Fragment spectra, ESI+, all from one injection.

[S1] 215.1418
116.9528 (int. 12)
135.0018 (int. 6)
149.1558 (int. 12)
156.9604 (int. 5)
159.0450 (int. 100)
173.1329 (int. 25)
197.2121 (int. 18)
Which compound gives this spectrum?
Neutral losses: C2H2O to 173.1329. Low-mass fragments fit 173.1329 C13H17+. No formula scored well. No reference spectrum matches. Eluted at 2111 s.

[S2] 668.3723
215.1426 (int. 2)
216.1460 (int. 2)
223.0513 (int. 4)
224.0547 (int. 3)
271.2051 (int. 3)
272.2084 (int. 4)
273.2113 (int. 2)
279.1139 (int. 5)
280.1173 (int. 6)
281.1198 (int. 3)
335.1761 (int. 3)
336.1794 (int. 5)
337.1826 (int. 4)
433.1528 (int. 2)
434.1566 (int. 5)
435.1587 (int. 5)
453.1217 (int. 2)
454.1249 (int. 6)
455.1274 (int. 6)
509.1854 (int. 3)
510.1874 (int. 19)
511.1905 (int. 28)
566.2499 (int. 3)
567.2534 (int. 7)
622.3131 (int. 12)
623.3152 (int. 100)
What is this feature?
Neutral losses: C2H7N to 623.3152. Formula candidates: C31H59NO12P+ (81% of fragment height); C36H55NNaO9+ (85% of fragment height). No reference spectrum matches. Eluted at 2093 s.

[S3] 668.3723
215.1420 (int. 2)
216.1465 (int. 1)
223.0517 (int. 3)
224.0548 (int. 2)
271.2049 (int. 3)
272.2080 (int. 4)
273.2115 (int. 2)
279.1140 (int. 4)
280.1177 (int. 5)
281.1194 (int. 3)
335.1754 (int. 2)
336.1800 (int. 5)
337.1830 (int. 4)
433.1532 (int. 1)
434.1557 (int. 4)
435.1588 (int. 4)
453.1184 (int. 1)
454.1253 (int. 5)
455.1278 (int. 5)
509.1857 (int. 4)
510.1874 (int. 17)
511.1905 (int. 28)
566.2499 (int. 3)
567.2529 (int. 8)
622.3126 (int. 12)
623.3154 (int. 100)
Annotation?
Neutral losses: C2H7N to 623.3154. Formula candidates: C31H59NO12P+ (81% of fragment height). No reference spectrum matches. Eluted at 2158 s.

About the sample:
Organism: Mus musculus
MS platform: LTQ Orbitrap Velos
Preparation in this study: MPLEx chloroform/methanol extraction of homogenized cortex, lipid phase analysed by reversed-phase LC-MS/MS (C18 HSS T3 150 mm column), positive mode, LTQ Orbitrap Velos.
Sample metadata: method: LC-MS/MS lipidomics, positive mode, C18 150 mm; strain: C57BL/6J; treatment: wild-type West Nile virus; material: brain cortex; extract: MPLEx chloroform/methanol, lipid phase; time: 6 days
Title: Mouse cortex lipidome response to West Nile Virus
Tags: omics, lipidomics, WNV
